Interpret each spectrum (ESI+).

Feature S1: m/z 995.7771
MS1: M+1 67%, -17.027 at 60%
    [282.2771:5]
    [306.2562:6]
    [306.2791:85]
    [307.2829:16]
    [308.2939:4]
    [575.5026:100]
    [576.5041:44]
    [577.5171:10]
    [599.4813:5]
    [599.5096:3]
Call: C57H108N2O9P+; most likely C57H104NO9P as [M+NH4]+. No structure assigned. Confidence 0.95. Retention time: 356 s. Energy setting: 20.
Structure candidates for C57H104NO9P [M+NH4]+, most likely first: CCCCCC=CCC=CCCCCCCCC(=O)NCCOP(=O)(O)OCC(COC(=O)CCCCCCCCCCCCCCC)OC(=O)CCCCCCCC=CCC=CCCCCC, p=0.30; CCCCCC=CCC=CCCCCCCCC(=O)NCCOP(=O)(O)OCC(COC(=O)CCCCCCCC=CCC=CCCCCC)OC(=O)CCCCCCCCCCCCCCC, p=0.23; something else, p=0.47

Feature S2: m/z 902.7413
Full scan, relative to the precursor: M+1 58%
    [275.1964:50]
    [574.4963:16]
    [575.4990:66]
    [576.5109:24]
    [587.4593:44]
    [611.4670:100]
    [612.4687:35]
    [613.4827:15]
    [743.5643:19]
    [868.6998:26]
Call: Ion formula C55H100NO8+; adduct and structure open. This scan alone may not settle the call. Retention time: 356 s. Energy setting: 20.

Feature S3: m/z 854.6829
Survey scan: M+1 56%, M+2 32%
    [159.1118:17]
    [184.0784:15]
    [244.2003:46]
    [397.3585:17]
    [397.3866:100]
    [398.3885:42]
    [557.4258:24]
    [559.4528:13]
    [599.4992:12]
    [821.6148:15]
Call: Tentative composition C53H92NO7+. This scan alone may not settle the call. Retention time: 356 s. Energy setting: 20.

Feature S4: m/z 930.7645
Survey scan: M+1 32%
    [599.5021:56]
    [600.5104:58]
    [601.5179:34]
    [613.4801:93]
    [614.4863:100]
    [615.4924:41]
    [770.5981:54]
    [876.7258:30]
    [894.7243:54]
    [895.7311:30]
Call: Precursor loses H2O + NH3 to 895.7311. Ion formula C57H102NO8+; adduct and structure open. Likely class: Glycerolipids. What was isolated is the M+2 isotope of that ion. Confidence 0.94. Retention time: 357 s. Energy setting: 20.

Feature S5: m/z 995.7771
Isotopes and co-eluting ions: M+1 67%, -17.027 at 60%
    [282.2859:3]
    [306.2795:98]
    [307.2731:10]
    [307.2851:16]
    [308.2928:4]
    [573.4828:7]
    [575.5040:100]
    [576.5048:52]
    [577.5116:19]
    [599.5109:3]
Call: C57H108N2O9P+; most likely C57H104NO9P as [M+NH4]+. No structure assigned. Likely class: Glycerophospholipids. Confidence 0.94. Retention time: 357 s. Energy setting: 20.
Structure candidates for C57H104NO9P [M+NH4]+, most likely first: CCCCCC=CCC=CCCCCCCCC(=O)NCCOP(=O)(O)OCC(COC(=O)CCCCCCCCCCCCCCC)OC(=O)CCCCCCCC=CCC=CCCCCC, p=0.30; CCCCCC=CCC=CCCCCCCCC(=O)NCCOP(=O)(O)OCC(COC(=O)CCCCCCCC=CCC=CCCCCC)OC(=O)CCCCCCCCCCCCCCC, p=0.23; something else, p=0.47

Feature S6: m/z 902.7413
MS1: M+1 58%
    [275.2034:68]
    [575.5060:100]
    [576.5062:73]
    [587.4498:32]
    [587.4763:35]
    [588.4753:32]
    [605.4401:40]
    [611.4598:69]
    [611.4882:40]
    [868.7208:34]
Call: Tentative composition C55H100NO8+. Retention time: 357 s. Energy setting: 20.

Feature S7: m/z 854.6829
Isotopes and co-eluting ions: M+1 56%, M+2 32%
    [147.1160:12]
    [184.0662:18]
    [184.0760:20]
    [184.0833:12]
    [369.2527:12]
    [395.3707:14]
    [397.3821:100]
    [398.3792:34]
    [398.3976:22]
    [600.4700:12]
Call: Fragment formulas: 398.3792 C28H48N+, 397.3821 C29H49+. Tentative composition C53H92NO7+. Likely class: Steroids and steroid derivatives. Confidence 0.76. Retention time: 357 s. Energy setting: 20.

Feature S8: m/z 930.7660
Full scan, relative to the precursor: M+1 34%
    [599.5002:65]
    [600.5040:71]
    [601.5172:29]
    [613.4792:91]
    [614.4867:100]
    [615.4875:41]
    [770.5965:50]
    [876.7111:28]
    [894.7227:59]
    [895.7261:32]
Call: Ion formula C57H102NO8+; adduct and structure open. Likely class: Glycerolipids. What was isolated is the M+2 isotope of that ion. Confidence 0.94. Retention time: 358 s. Energy setting: 20.

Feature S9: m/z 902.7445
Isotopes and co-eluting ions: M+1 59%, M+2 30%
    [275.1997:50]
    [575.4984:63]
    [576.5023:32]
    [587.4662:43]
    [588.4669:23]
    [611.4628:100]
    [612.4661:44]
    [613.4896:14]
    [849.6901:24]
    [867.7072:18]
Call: Precursor loses H2O + NH3 to 867.7072. Ion formula C55H100NO8+; adduct and structure open. This scan alone may not settle the call. Retention time: 358 s. Energy setting: 20.

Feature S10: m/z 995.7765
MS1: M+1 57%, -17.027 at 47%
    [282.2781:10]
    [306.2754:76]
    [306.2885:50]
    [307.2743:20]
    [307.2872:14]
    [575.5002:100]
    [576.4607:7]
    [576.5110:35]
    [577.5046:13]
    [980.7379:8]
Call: Fragments: 576.5110 C33H71NO4P+, 576.4607 C35H62NO5+, 282.2781 C18H36NO+. Likely the lipid PS O-51:5 (C57H104NO9P, [M+NH4]+). Confidence 0.76. Retention time: 358 s. Energy setting: 20.

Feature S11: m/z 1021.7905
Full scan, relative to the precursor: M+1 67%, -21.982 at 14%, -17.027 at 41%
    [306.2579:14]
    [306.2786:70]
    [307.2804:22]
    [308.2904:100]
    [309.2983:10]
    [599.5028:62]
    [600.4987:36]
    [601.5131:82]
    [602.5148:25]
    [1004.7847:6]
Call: Peaks explained: 600.4987 C38H66NO4+, 306.2786 C20H36NO+. C59H110N2O9P+; most likely C59H106NO9P as [M+NH4]+. No structure assigned. Confidence 0.70. Retention time: 358 s. Energy setting: 20.
Structure candidates for C59H106NO9P [M+NH4]+, most likely first: CCCCCC=CCC=CCCCCCCCC(=O)NCCOP(=O)(O)OCC(COC(=O)CCCCCCCC=CCCCCCCCC)OC(=O)CCCCCCCC=CCC=CCCCCC, p=0.18; something else, p=0.82

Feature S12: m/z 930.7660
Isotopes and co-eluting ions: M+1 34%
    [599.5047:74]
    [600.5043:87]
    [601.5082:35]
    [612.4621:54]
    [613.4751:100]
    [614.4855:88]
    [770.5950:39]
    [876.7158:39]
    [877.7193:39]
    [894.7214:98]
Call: Ion formula C57H102NO8+; adduct and structure open. Likely class: Glycerolipids. What was isolated is the M+2 isotope of that ion. Confidence 0.94. Retention time: 359 s. Energy setting: 20.

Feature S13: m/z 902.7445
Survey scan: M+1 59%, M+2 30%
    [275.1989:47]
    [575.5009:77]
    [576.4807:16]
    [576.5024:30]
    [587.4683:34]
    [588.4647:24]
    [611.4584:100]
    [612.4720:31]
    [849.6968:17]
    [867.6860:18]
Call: Assigned ions: 588.4647 C36H62NO5+, 587.4683 C37H63O5+, 575.5009 C37H67O4+, 275.1989 C18H27O2+. Ion formula C55H100NO8+; adduct and structure open. Confidence 0.98. Retention time: 359 s. Energy setting: 20.

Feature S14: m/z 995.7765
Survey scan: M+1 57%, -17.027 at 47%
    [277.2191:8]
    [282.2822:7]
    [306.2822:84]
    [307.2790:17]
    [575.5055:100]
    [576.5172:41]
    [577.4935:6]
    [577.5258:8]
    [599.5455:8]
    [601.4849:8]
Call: [M+NH4]+ of C57H104NO9P; a weak lead is CCCCCC=CCC=CCCCCCCCC(=O)NCCOP(=O)(O)OCC(COC(=O)CCCCCCCC=CCCCCCCCC)OC(=O)CCCCC=CCCCCCCCCC or something close to it. Likely class: Glycerophospholipids. Confidence 0.50. Retention time: 359 s. Energy setting: 20.

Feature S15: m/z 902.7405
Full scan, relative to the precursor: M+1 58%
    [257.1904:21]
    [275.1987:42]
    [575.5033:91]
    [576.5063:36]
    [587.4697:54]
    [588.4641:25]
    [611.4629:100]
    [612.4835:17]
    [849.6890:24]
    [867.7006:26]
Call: Fragments: 612.4835 C35H66NO7+, 588.4641 C36H62NO5+, 587.4697 C37H63O5+, 575.5033 C37H67O4+, 257.1904 C18H25O+. Ion formula C55H100NO8+; adduct and structure open. Likely class: Glycerolipids. Confidence 0.98. Retention time: 360 s. Energy setting: 20.

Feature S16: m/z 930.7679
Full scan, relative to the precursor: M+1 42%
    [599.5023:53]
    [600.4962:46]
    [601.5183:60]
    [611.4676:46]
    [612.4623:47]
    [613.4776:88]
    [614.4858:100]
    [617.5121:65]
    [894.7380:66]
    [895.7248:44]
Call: Tentative composition C57H102NO8+. What was isolated is the M+2 isotope of that ion. Confidence 0.88. Retention time: 360 s. Energy setting: 20.

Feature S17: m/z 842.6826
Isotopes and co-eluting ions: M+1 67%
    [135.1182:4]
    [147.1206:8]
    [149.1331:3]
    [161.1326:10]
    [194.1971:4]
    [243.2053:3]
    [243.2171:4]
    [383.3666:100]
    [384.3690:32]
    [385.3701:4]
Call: C52H92NO7+; most likely C52H88O7 as [M+NH4]+. No structure assigned. This scan alone may not settle the call. Confidence 0.71. Retention time: 360 s. Energy setting: 20.

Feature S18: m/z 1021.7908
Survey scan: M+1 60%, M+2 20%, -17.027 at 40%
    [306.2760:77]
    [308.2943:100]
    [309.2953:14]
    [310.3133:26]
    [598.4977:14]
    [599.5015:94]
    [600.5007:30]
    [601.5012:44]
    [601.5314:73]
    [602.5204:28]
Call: C59H110N2O9P+; most likely C59H106NO9P as [M+NH4]+. No structure assigned. This ion alone may not settle the call. Confidence 0.71. Retention time: 360 s. Energy setting: 20.

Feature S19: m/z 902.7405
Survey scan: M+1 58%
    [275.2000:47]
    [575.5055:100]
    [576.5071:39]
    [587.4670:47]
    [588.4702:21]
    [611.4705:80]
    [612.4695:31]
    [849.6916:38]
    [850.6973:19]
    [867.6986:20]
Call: Tentative composition C55H100NO8+. This scan alone may not settle the call. Retention time: 361 s. Energy setting: 20.

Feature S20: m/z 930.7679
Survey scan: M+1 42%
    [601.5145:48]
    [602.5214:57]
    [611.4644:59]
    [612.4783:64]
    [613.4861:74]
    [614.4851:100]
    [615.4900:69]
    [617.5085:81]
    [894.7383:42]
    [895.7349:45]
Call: Precursor loses H2O + NH3 to 895.7349. Ion formula C57H102NO8+; adduct and structure open. What was isolated is the M+2 isotope of that ion. Retention time: 361 s. Energy setting: 20.

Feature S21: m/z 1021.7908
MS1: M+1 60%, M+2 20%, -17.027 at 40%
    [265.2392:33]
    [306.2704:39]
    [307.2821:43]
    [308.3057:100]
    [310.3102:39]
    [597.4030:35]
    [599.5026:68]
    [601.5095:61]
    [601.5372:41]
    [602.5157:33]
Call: Fragment formulas: 602.5157 C38H68NO4+, 601.5372 C36H73O6+, 310.3102 C20H40NO+. Tentative composition C59H110N2O9P+. Confidence 0.54. Retention time: 361 s. Energy setting: 20.

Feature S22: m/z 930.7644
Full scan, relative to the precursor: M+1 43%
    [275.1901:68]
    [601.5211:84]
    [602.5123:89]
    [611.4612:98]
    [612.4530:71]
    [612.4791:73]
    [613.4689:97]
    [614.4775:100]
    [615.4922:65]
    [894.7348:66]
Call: Ion formula C57H102NO8+; adduct and structure open. What was isolated is the M+2 isotope of that ion. Confidence 0.94. Retention time: 362 s. Energy setting: 20.

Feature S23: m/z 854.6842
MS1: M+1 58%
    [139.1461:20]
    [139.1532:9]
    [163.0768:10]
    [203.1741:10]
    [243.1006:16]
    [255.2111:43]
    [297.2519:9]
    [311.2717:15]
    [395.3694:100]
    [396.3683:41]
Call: C53H92NO7+; most likely C53H88O7 as [M+NH4]+. No structure assigned. Likely class: Steroids and steroid derivatives. This scan alone may not settle the call. Confidence 0.89. Retention time: 362 s. Energy setting: 20.
Structure candidates for C53H88O7 [M+NH4]+, most likely first: CCCCCC=CCC=CCCCCCCCC(=O)OCC1OC(OC2CCC3(C)C(=CCC4C3CCC3(C)C(C(C)C=CC(CC)C(C)C)CCC43)C2)C(O)C(O)C1O, p=0.28; CCCCCCC=CCC=CCCCCCCCC(=O)OCC1OC(OC2CCC3(C)C(=CCC4C3CCC3(C)C(C(C)C=CC(C)C(C)C)CCC43)C2)C(O)C(O)C1O, p=0.08; something else, p=0.64

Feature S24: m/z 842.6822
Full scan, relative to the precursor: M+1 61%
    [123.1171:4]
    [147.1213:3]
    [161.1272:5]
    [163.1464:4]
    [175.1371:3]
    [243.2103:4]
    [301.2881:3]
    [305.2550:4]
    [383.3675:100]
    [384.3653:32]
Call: [M+NH4]+ of C52H88O7; a weak lead is CCCCCC=CCC=CCCCCCCCC(=O)OCC1OC(OC2CCC3(C)C(=CCC4C3CCC3(C)C(C(C)CCC(C)C(C)C)CCC43)C2)C(O)C(O)C1O or something close to it. Likely class: Steroids and steroid derivatives. Confidence 0.52. Retention time: 363 s. Energy setting: 20.
Structure candidates for C52H88O7 [M+NH4]+, most likely first: CCCCCC=CCC=CCCCCCCCC(=O)OCC1OC(OC2CCC3(C)C(=CCC4C3CCC3(C)C(C(C)CCC(C)C(C)C)CCC43)C2)C(O)C(O)C1O, p=0.52; something else, p=0.48

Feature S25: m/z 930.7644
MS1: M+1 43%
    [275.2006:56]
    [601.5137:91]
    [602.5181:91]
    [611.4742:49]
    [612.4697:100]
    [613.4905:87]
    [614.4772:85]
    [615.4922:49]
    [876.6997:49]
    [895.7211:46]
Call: Ion formula C57H102NO8+; adduct and structure open. What was isolated is the M+2 isotope of that ion. Retention time: 363 s. Energy setting: 20.

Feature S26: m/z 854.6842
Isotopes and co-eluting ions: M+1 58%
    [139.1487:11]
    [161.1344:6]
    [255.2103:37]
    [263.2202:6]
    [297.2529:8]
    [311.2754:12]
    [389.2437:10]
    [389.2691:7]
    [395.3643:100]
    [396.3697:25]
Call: Ion formula C53H92NO7+; adduct and structure open. This scan alone may not settle the call. Retention time: 363 s. Energy setting: 20.

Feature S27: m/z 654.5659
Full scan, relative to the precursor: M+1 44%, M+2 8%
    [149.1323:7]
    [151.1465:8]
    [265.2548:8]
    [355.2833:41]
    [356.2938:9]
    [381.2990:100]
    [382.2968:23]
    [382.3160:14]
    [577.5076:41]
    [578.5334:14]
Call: Tentative composition C39H76NO6+. This scan alone may not settle the call. Confidence 0.75. Retention time: 363 s. Energy setting: 20.

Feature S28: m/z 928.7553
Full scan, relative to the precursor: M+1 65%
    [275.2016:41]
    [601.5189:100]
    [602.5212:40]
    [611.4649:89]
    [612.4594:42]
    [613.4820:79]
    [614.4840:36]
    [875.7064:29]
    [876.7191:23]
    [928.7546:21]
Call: Fragments: 613.4820 C39H65O5+, 611.4649 C39H63O5+, 601.5189 C39H69O4+, 275.2016 C18H27O2+. Tentative composition C57H102NO8+. Retention time: 364 s. Energy setting: 20.

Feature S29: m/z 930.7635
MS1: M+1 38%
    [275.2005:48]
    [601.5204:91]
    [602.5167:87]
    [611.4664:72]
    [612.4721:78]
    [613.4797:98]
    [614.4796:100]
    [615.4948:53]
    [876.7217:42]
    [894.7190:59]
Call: Ion formula C57H102NO8+; adduct and structure open. What was isolated is the M+2 isotope of that ion. Confidence 0.94. Retention time: 364 s. Energy setting: 20.

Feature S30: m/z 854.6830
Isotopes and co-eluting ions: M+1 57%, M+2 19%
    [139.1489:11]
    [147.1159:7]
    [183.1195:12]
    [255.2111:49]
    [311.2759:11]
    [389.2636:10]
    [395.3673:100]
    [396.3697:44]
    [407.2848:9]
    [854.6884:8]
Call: C53H92NO7+; most likely C53H88O7 as [M+NH4]+. No structure assigned. Likely class: Steroids and steroid derivatives. This scan alone may not settle the call. Confidence 0.89. Retention time: 364 s. Energy setting: 20.
Structure candidates for C53H88O7 [M+NH4]+, most likely first: CCCCCC=CCC=CCCCCCCCC(=O)OCC1OC(OC2CCC3(C)C(=CCC4C3CCC3(C)C(C(C)C=CC(CC)C(C)C)CCC43)C2)C(O)C(O)C1O, p=0.28; CCCCCCC=CCC=CCCCCCCCC(=O)OCC1OC(OC2CCC3(C)C(=CCC4C3CCC3(C)C(C(C)C=CC(C)C(C)C)CCC43)C2)C(O)C(O)C1O, p=0.08; something else, p=0.64

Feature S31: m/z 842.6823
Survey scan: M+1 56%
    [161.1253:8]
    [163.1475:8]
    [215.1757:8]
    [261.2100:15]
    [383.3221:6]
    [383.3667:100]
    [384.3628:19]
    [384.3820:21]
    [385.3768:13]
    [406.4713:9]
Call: Tentative composition C52H92NO7+. Confidence 0.76. Retention time: 365 s. Energy setting: 20.

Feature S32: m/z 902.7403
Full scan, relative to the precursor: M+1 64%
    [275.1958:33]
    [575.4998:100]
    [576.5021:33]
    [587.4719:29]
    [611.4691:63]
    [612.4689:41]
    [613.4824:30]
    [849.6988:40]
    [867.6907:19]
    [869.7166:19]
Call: Tentative composition C55H100NO8+. This scan alone may not settle the call. Retention time: 365 s. Energy setting: 20.

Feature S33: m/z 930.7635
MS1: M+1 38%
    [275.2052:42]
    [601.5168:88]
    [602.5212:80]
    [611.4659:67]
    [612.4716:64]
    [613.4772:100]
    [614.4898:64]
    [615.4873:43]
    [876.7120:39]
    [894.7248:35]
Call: Ion formula C57H102NO8+; adduct and structure open. Likely class: Glycerolipids. What was isolated is the M+2 isotope of that ion. Confidence 0.95. Retention time: 365 s. Energy setting: 20.

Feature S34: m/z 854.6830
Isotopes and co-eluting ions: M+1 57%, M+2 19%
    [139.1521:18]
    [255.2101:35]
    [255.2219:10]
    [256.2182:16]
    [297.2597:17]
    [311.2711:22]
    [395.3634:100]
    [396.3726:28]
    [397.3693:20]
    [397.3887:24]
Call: Ion formula C53H92NO7+; adduct and structure open. This scan alone may not settle the call. Retention time: 365 s. Energy setting: 20.

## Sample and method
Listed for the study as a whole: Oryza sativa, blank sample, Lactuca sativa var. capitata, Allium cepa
Acquired on: Waters Xevo G2 Q-Tof
Sample metadata: biomaterial provider: NARO Genebank; cultivar: Masshokutou; organism: Glycine max; tissue: seed; bio material: MAFF:JP27603
Data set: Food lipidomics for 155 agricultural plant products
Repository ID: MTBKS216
